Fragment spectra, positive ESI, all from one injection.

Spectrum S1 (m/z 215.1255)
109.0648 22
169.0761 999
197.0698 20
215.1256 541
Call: The ion is C9H20NaO4+. This ion alone may not settle the call. Elutes at 3.2 min.

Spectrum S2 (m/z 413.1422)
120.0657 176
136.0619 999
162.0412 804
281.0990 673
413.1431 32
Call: [M+H]+ of C15H20N6O8, probably N6-Threonylcarbamoyladenosine, CC(O)C(NC(=O)Nc1ncnc2c1ncn2C1OC(CO)C(O)C1O)C(=O)O. Confidence 0.76. Elutes at 2.9 min.
Annotated peaks: m/z 413.1431 precursor; m/z 281.0990 C10H13N6O4+ (piece *n1cnc2c(NC(=O)NC(C(=O)O)C(C)O)ncnc21); m/z 162.0412 C6H4N5O+; m/z 136.0619 C5H6N5+ protonated adenine; m/z 120.0657 C4H10NO3+ (piece *NC(C(=O)O)C(C)O)
Candidates for C15H20N6O8 [M+H]+, with the chance of each: N6-Threonylcarbamoyladenosine, CC(O)C(NC(=O)Nc1ncnc2c1ncn2C1OC(CO)C(O)C1O)C(=O)O (76%); other (24%)

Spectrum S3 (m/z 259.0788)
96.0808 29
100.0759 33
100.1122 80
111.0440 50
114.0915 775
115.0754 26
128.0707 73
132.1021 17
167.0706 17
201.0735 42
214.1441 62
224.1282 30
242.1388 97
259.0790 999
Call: The ion is C9H16NaO7+. This ion alone may not settle the call. Elutes at 2.9 min.

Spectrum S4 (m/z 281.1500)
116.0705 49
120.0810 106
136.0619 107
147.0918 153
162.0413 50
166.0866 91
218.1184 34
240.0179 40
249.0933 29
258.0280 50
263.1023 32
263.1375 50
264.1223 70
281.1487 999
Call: Tentative composition C14H21N2O4+. This scan alone may not settle the call. Confidence 0.84. Elutes at 2.9 min.
Annotated peaks: m/z 281.1487 precursor; m/z 218.1184 C13H16NO2+ (CH5NO2 lost); m/z 166.0866 C9H12NO2+ (C5H9NO2 lost); m/z 147.0918 C9H11N2+ (C5H10O4 lost); m/z 120.0810 C8H10N+ (C6H11NO4 lost); m/z 116.0705 C5H10NO2+ (C9H11NO2 lost)

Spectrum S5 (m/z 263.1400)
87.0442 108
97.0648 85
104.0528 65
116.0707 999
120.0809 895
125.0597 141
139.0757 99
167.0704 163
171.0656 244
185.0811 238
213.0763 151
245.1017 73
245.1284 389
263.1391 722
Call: Tentative composition C14H19N2O3+. This scan alone may not settle the call. Confidence 0.85. Elutes at 3.1 min.
Annotated peaks: m/z 263.1391 precursor; m/z 245.1284 C14H17N2O2+ (H2O lost); m/z 167.0704 C9H11O3+ (C5H8N2 lost); m/z 139.0757 C8H11O2+ (C6H8N2O lost); m/z 125.0597 C7H9O2+ (C7H10N2O lost); m/z 120.0809 C8H10N+ (C6H9NO3 lost); m/z 116.0707 C5H10NO2+ (C9H9NO lost); m/z 97.0648 C6H9O+ (C8H10N2O2 lost); m/z 87.0442 C4H7O2+ (C10H12N2O lost)

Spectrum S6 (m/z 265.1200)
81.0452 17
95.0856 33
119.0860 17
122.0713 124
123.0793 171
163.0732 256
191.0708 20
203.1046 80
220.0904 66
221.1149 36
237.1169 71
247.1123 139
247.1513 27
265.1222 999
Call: Low-mass fragments fit 122.0713 C6H8N3+, 119.0860 C9H11+, 95.0856 C7H11+, 81.0452 C4H5N2+. Elutes at 3.2 min.

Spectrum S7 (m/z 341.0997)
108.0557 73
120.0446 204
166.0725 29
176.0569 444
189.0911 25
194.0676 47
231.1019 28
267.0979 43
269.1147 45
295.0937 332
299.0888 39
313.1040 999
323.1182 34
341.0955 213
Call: Tentatively Nc1nc2ncc(CN(C=O)c3ccc(C(=O)O)cc3)nc2c(=O)[nH]1 (C15H12N6O4, [M+H]+). Confidence 0.55. Elutes at 3.1 min.
Annotated peaks: m/z 313.1040 C14H13N6O3+ (CO lost); m/z 295.0937 C14H11N6O2+ (CH2O2 lost); m/z 269.1147 C13H13N6O+ (C2O3 lost); m/z 194.0676 C7H8N5O2+ (C8H5NO2 lost); m/z 176.0569 C7H6N5O+ (C8H7NO3 lost); m/z 120.0446 C7H6NO+; m/z 108.0557 C5H6N3+
Candidates for C15H12N6O4 [M+H]+, with the chance of each: Nc1nc2ncc(CN(C=O)c3ccc(C(=O)O)cc3)nc2c(=O)[nH]1 (55%); Nc1nc2ncc(CNc3ccc(C(=O)C(=O)O)cc3)nc2c(=O)[nH]1 (5%); other (40%)

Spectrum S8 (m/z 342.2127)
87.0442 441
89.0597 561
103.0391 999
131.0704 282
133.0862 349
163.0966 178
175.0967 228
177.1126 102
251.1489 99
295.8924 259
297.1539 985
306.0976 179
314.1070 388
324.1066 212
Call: [M+NH4]+ of C14H28O8; a weak lead is CCOC(=O)COCCOCCOCCOCCOCCO or something close to it. Confidence 0.50. Elutes at 3.0 min.
Annotated peaks: m/z 297.1539 C12H25O8+ (C2H7N lost); m/z 251.1489 C11H23O6+ (C3H9NO2 lost); m/z 177.1126 C8H17O4+ (C6H15NO4 lost); m/z 175.0967 C8H15O4+ (C6H17NO4 lost); m/z 163.0966 C7H15O4+ (C7H17NO4 lost); m/z 133.0862 C6H13O3+; m/z 131.0704 C6H11O3+; m/z 103.0391 C4H7O3+; m/z 89.0597 C4H9O2+; m/z 87.0442 C4H7O2+
Candidates for C14H28O8 [M+NH4]+, with the chance of each: CCOC(=O)COCCOCCOCCOCCOCCO (42%); other (58%)

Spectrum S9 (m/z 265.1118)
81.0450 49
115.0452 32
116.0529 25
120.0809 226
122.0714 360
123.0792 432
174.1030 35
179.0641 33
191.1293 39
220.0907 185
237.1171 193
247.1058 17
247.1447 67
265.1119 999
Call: Tentative composition C12H17N4OS+. Confidence 0.69. Elutes at 3.0 min.
Annotated peaks: m/z 265.1119 precursor; m/z 237.1171 C11H17N4S+ (CO lost); m/z 220.0907 C11H14N3S+ (CH3NO lost); m/z 191.1293 C10H15N4+ (C2H2OS lost); m/z 179.0641 C9H11N2S+ (C3H6N2O lost); m/z 174.1030 C10H12N3+ (C2H5NOS lost); m/z 123.0792 C6H9N3+•; m/z 122.0714 C6H8N3+ (C6H9NOS lost); m/z 120.0809 C8H10N+ (C4H7N3OS lost); m/z 116.0529 C5H10NS+ (C7H7N3O lost); m/z 81.0450 C4H5N2+ (C8H12N2OS lost)

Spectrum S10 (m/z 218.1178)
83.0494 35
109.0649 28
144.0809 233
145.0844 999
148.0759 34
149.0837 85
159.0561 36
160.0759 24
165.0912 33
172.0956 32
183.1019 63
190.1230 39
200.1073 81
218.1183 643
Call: The ion is C13H16NO2+. Some main peaks are unassigned, so the spectrum may be mixed. Elutes at 3.3 min.

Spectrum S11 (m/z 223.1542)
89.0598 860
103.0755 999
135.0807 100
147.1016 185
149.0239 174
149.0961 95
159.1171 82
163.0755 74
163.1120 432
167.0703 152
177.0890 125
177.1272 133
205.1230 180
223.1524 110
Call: [M+H]+ of C10H22O5; a weak lead is Tetraglyme, COCCOCCOCCOCCOC or something close to it. Confidence 0.67. Elutes at 3.2 min.
Annotated peaks: m/z 223.1524 precursor; m/z 147.1016 C7H15O3+ (C3H8O2 lost); m/z 135.0807 C9H11O+ (CH12O4 lost); m/z 103.0755 C5H11O2+ (C5H12O3 lost); m/z 89.0598 C4H9O2+ (C6H14O3 lost)
Candidates for C10H22O5 [M+H]+, with the chance of each: Tetraglyme, COCCOCCOCCOCCOC (19%); other (81%)

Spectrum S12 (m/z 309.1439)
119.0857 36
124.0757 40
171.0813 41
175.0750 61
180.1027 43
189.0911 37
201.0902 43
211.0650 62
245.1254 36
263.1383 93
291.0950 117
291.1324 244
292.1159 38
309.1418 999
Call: Neutral losses: H2O to 291.1324, CH2O2 to 263.1383. Low-mass fragments fit 124.0757 C7H10NO+, 119.0857 C9H11+. Elutes at 3.1 min.

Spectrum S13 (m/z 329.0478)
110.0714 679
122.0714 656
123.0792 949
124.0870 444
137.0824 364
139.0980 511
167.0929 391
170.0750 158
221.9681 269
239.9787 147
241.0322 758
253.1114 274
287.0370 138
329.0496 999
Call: The ion is C11H14NaO10+. This ion alone may not settle the call. Elutes at 3.0 min.

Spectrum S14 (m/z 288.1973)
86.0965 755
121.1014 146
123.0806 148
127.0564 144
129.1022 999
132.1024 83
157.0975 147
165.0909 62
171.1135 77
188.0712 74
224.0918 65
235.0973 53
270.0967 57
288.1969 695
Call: Low-mass fragments fit 132.1024 C6H14NO2+, 123.0806 C8H11O+, 121.1014 C9H13+, 86.0965 C5H12N+. Elutes at 3.2 min.

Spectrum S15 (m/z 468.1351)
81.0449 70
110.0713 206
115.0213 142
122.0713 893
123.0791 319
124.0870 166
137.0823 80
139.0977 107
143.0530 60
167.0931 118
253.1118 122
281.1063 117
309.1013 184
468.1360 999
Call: Low-mass fragments fit 167.0931 C7H11N4O+, 139.0977 C6H11N4+, 137.0823 C6H9N4+, 124.0870 C6H10N3+, 122.0713 C6H8N3+, 110.0713 C5H8N3+, 81.0449 C4H5N2+. Elutes at 3.2 min.

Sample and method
Source: Pseudo-nitzschia hasleana
Acquired on: Q-Exactive
Material: culture dissolved organic matter
Extract: unfiltered
Project: Pseudonitzschia Metabolomes
Keywords: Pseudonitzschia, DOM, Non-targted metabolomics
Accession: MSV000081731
